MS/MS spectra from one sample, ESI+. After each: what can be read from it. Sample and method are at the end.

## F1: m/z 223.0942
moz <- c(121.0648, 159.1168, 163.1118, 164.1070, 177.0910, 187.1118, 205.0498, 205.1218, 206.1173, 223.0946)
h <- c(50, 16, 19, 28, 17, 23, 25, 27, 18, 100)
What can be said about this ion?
Best ion formula, uncertain: C10H16NaO4+. It comes off at 4.6 min.

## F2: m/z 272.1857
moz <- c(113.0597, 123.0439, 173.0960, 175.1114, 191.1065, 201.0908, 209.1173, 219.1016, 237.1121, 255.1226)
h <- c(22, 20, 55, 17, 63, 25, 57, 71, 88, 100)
assignment <- c("C6H9O2+ (C8H17NO2 lost)", "C7H7O2+ (C7H19NO2 lost)", "C12H13O+ (C2H13NO3 lost)", "C12H15O+ (C2H11NO3 lost)", "C12H15O2+ (C2H11NO2 lost)", NA, "C12H17O3+ (C2H9NO lost)", NA, NA, NA)
Annotation?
Best ion formula, uncertain: C14H26NO4+. This spectrum alone may not be enough to confirm it. Estimated probability 0.57. It comes off at 4.4 min.

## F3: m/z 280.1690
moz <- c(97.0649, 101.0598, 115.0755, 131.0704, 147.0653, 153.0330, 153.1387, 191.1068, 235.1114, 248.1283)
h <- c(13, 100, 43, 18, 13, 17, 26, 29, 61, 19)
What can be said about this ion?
Candidate ion formulas, none certain: C11H26N3O3S+ (score 0.19, explains 64%). Precursor loses C2H7N to 235.1114. Fragments with one fitting formula: 131.0704 C6H11O3+, 115.0755 C6H11O2+, 101.0598 C5H9O2+, 97.0649 C6H9O+. It comes off at 4.6 min.

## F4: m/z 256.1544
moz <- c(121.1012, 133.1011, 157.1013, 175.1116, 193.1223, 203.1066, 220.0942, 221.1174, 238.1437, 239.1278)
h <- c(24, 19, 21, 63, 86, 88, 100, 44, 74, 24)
assignment <- c(NA, "C10H13+ (C3H9NO4 lost)", "C12H13+ (CH9NO4 lost)", "C12H15O+ (CH7NO3 lost)", "C12H17O2+ (CH5NO2 lost)", "C13H15O2+ (2 H2O + NH3 lost)", NA, "C13H17O3+ (H2O + NH3 lost)", "C13H20NO3+ (H2O lost)", "C13H19O4+ (NH3 lost)")
Best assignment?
The ion is C13H22NO4+. Estimated probability 1.00. It comes off at 4.4 min.

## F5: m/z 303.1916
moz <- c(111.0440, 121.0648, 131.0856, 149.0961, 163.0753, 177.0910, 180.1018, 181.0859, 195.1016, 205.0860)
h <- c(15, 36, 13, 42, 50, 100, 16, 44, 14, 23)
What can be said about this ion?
Candidate ion formulas, none certain: C14H27N2O5+ (score 0.24, explains 75%). Fragments with one fitting formula: 149.0961 C10H13O+, 121.0648 C8H9O+, 111.0440 C6H7O2+. It comes off at 4.3 min.

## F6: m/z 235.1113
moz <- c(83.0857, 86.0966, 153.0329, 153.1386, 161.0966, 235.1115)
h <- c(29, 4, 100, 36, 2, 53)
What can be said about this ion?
Candidate ion formulas, none certain: C9H19N2O3S+ (score 0.77, explains 71%). Top candidate: [M+H]+ of C9H18N2O3S. Assuming C9H19N2O3S+: fragment formulas: 153.1386 C9H17N2+, 153.0329 C3H9N2O3S+, 83.0857 C6H11+. It comes off at 4.6 min.

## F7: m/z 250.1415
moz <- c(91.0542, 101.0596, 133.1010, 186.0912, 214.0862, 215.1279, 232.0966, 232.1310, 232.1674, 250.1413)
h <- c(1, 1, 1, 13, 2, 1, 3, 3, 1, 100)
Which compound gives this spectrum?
The ion is C12H21NNaO3+. Another ion of the same compound would help confirm this. It comes off at 4.4 min.

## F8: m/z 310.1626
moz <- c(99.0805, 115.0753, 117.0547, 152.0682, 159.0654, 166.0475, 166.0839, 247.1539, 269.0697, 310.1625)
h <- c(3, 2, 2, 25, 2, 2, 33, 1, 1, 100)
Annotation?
Candidate ion formulas, none certain: C14H25NNaO5+ (score 0.38, explains 92%). Fragments with one fitting formula: 159.0654 C7H11O4+, 117.0547 C5H9O3+, 99.0805 C6H11O+. It comes off at 4.5 min.

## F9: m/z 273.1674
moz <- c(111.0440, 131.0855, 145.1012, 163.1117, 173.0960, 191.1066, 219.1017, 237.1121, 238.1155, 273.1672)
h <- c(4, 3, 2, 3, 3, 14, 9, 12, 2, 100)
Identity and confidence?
The ion is C12H26NaO5+. Another ion of the same compound would help confirm this. It comes off at 4.4 min.

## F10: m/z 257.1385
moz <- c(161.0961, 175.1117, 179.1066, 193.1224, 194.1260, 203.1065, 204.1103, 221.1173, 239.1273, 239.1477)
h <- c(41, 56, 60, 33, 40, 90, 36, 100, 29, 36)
assignment <- c("C11H13O+ (C2H8O4 lost)", "C12H15O+ (CH6O4 lost)", "C11H15O2+ (C2H6O3 lost)", "C12H17O2+ (CH2O2 + H2O lost)", NA, "C13H15O2+ (3 H2O lost)", NA, "C13H17O3+ (2 H2O lost)", "C13H19O4+ (H2O lost)", NA)
Best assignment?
Likely formula C13H20O5 ([M+H]+, ion C13H21O5+). Estimated probability 0.89. It comes off at 4.3 min.

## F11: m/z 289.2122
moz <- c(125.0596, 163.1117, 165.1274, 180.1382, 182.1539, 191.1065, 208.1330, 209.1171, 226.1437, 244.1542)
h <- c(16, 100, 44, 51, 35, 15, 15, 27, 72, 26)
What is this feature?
Candidate ion formulas, none certain: C14H29N2O4+ (score 0.45, explains 90%). Precursor loses C2H7N to 244.1542. Fragments with one fitting formula: 165.1274 C11H17O+, 125.0596 C7H9O2+. It comes off at 4.2 min.

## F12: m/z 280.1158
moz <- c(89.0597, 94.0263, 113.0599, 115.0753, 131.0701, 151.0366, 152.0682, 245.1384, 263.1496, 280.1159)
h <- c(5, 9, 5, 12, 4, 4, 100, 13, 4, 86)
assignment <- c("C4H9O2+ (C8H10NNaO3 lost)", "C3H5NNaO+ (C9H14O4 lost)", "C6H9O2+ (C6H10NNaO3 lost)", "C6H11O2+ (C6H8NNaO3 lost)", "C6H11O3+ (C6H8NNaO2 lost)", "C6H8NaO3+ (C6H11NO2 lost)", "C6H11NNaO2+ (C6H8O3 lost)", NA, NA, "precursor")
Annotation?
Best ion formula, uncertain: C12H19NNaO5+. Estimated probability 0.54. It comes off at 4.3 min.

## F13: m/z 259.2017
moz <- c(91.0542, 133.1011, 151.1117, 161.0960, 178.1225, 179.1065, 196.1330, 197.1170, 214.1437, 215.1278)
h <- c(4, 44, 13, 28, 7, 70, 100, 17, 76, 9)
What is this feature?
Candidate ion formulas, none certain: C13H27N2O3+ (score 0.30, explains 65%). Precursor loses C2H7N to 214.1437. Fragments with one fitting formula: 151.1117 C10H15O+. It comes off at 4.2 min.

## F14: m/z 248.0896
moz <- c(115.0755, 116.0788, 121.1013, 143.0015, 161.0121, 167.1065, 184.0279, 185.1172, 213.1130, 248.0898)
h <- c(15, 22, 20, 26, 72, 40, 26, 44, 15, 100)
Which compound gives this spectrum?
The ion is C11H15NNaO4+. Another ion of the same compound would help confirm this. It comes off at 4.4 min.

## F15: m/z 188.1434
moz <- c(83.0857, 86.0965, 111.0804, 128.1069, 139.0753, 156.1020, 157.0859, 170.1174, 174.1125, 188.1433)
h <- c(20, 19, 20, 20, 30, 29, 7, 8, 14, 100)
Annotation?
Best ion formula, uncertain: C13H18N+. This scan alone may not settle the call. It comes off at 4.6 min.

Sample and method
Source given for the study: environmental samples
Instrument: Q Exactive
Preparation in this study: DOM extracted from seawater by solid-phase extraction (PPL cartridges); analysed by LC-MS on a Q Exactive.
Run details: extract: solid-phase extraction (PPL); material: coral reef seawater dissolved organic matter; method: Q Exactive LC-MS; setting: coral reef
Dataset: DOM - Curacao Coral Reef
